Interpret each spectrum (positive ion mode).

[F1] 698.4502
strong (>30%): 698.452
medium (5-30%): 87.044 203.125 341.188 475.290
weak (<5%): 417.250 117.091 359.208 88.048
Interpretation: Likely siloxane background ion. This scan alone may not settle the call. Confidence 0.93. Retention time: 587 s.

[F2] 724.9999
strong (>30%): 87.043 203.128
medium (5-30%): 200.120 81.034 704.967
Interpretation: Small ions: 87.043 C4H7O2+, 81.034 C5H5O+. Retention time: 597 s.

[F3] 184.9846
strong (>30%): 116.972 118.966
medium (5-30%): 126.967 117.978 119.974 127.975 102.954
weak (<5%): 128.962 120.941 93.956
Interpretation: Likely inorganic or metal-containing ion. Confidence 0.80. Retention time: 645 s.

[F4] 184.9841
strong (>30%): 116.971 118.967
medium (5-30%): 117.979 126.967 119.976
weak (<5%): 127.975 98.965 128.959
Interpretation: Likely inorganic or metal-containing ion. Confidence 0.80. Retention time: 678 s.

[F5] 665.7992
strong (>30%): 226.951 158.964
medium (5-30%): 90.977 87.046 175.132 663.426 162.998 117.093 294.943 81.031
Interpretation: Likely inorganic or metal-containing ion. This scan alone may not settle the call. Confidence 0.70. Retention time: 701 s.

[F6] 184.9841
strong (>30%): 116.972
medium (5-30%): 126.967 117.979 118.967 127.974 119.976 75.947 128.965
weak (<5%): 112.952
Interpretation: Likely inorganic or metal-containing ion. Confidence 0.80. Retention time: 710 s.

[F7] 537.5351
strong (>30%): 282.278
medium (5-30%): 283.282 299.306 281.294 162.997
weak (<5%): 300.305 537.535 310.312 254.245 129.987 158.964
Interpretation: Tentatively N-[2-(hexadecanoylamino)ethyl]hexadecanamide, CCCCCCCCCCCCCCCC(=O)NCCNC(=O)CCCCCCCCCCCCCCC or a related isomer (C34H68N2O2, [M+H]+). Class: Fatty Acyls. Confidence 0.68. Retention time: 711 s.
Ranked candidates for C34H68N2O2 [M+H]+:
N-[2-(hexadecanoylamino)ethyl]hexadecanamide, CCCCCCCCCCCCCCCC(=O)NCCNC(=O)CCCCCCCCCCCCCCC: 0.68
not listed: 0.32
Annotated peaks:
m/z 537.535 precursor
m/z 299.306 C18H39N2O+
m/z 282.278 C18H36NO+
m/z 281.294 C18H37N2+

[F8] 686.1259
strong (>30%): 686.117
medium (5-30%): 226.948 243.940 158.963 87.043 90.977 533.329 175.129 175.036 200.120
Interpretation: Likely inorganic or metal-containing ion. Confidence 0.80. Retention time: 715 s.

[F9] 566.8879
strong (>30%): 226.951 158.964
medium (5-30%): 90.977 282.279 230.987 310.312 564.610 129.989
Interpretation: Likely inorganic or metal-containing ion. Confidence 0.80. Retention time: 723 s.

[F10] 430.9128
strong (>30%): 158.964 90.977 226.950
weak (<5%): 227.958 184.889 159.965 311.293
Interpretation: Likely inorganic or metal-containing ion. Confidence 0.80. Retention time: 737 s.

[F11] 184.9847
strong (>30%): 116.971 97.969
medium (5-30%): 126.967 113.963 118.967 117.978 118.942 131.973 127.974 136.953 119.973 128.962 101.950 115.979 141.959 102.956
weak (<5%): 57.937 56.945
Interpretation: Likely inorganic or metal-containing ion. Confidence 0.80. Retention time: 741 s.

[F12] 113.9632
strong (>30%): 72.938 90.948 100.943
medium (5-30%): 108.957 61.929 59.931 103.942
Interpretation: Likely inorganic or metal-containing ion. Confidence 0.80. Retention time: 743 s.

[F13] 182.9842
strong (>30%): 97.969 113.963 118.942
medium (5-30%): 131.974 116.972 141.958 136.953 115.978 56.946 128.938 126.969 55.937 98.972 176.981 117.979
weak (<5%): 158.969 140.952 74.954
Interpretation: Likely inorganic or metal-containing ion. Confidence 0.80. Retention time: 746 s.

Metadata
Source: Mus musculus
Acquired on: maXis
Study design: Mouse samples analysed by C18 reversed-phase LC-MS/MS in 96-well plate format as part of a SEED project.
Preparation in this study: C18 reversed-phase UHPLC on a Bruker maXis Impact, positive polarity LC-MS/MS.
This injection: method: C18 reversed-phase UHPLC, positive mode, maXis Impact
Data set: SEED - select analysis files
Repository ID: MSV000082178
